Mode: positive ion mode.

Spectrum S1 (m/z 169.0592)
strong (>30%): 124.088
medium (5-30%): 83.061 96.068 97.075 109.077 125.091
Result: Best ion formula, uncertain: C5H10N2NaO3+. Another ion of the same compound would help confirm this. Some main peaks are unassigned, so the spectrum may be mixed. Retention 10.9 min. Energy setting: 20.

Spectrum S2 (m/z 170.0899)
strong (>30%): 96.068 124.087 [C6H10N3+ (loss of CH2O2)]
medium (5-30%): 83.061 [C4H7N2+ from *c1cn(C)cn1] 109.077 [C6H9N2+ (loss of CH3NO2)] 170.093 [C7H12N3O2+ precursor]
Result: Likely 1-Methyl-L-histidine, Cn1cnc(CC(N)C(=O)O)c1 (C7H11N3O2, [M+H]+). (p = 0.73). Retention 11.5 min. Energy setting: 20.
Candidates for C7H11N3O2 [M+H]+, with the chance of each: 1-Methyl-L-histidine, Cn1cnc(CC(N)C(=O)O)c1 (0.73); 3-methylhistidine, Cn1cncc1CC(N)C(=O)O (0.04); 2-amino-3-(2-methyl-1H-imidazol-5-yl)propanoic acid, Cc1ncc(CC(N)C(=O)O)[nH]1 (0.03); none of these (0.20)

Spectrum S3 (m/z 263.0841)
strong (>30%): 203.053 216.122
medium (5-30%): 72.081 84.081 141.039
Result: Small ions: 84.081 C5H10N+, 72.081 C4H10N+. Often a marker: 84.081 (lysine or pipecolate immonium); isomers are possible. Retention 10.8 min. Energy setting: 20.

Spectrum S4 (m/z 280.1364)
strong (>30%): 72.081 [C4H10N+] 98.976 216.124 [C10H18NO4+ (loss of CH2O2 + H2O)] 244.117 [C11H18NO5+ (loss of 2 H2O)] 262.128 [C11H20NO6+ (loss of H2O)]
Result: Best ion formula, uncertain: C11H22NO7+. (p = 0.58). Retention 11.3 min. Energy setting: 20.
Candidates for C11H21NO7 [M+H]+, with the chance of each: CC(C)C(N)C(=O)OC(C=O)C(O)C(O)C(O)CO (0.13); CC(C)C(NCC(=O)C(O)C(O)C(O)CO)C(=O)O (0.07); N-(1-deoxy-fructopyranos-1-yl)-valine betaine, CC(C)C(NCC1(O)OCC(O)C(O)C1O)C(=O)O (0.05); N-(1-Deoxy-1-fructosyl)valine, CC(C)C(NCC1(O)OC(CO)C(O)C1O)C(=O)O (0.04); none of these (0.71)

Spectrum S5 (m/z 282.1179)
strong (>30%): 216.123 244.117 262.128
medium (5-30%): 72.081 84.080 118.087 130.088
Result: Small ions: 118.087 C5H12NO2+, 84.080 C5H10N+, 72.081 C4H10N+. Often a marker: 84.080 (lysine or pipecolate immonium); isomers are possible. Retention 11.1 min. Energy setting: 20.

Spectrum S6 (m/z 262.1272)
strong (>30%): 203.054 [C8H11O6+ (loss of C3H9N)]
medium (5-30%): 216.123 [C10H18NO4+ (loss of CH2O2)] 262.127 [C11H20NO6+ precursor]
Result: Ion C11H20NO6+, likely [M+H-H2O]+ of C11H21NO7; structure open. Likely class: Carboxylic acids and derivatives. Another ion of the same compound would help confirm this. (p = 0.86). Retention 10.8 min. Energy setting: 20.

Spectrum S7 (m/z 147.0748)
strong (>30%): 84.045 [C4H6NO+ (loss of CH5NO2)] 130.050 [C5H8NO3+ (loss of NH3)]
Result: Ion C5H11N2O3+, likely [M+H]+ of C5H10N2O3; structure open. (p = 0.86). Retention 13.0 min. Energy setting: 20.
Candidates for C5H10N2O3 [M+H]+, with the chance of each: Glutamine, NC(=O)CCC(N)C(=O)O (0.44); none of these (0.56)

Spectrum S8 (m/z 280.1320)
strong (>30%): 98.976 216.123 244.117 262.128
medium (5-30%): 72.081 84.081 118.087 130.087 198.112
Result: Small ions: 118.087 C5H12NO2+, 84.081 C5H10N+, 72.081 C4H10N+. Often a marker: 84.081 (lysine or pipecolate immonium); isomers are possible. Retention 11.1 min. Energy setting: 20.

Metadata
Source: Homo sapiens
Instrument: Bruker Impact II QqTOF
Sample: clinical group: compensated NAFLD-related cirrhosis; method: HILIC; SeQuant ZIC-pHILIC Column; Bruker Impact II QqTOF; material: serum; chromatography: HILIC; SeQuant ZIC-pHILIC Column
Dataset: Cirrhosis-related metabolomics study
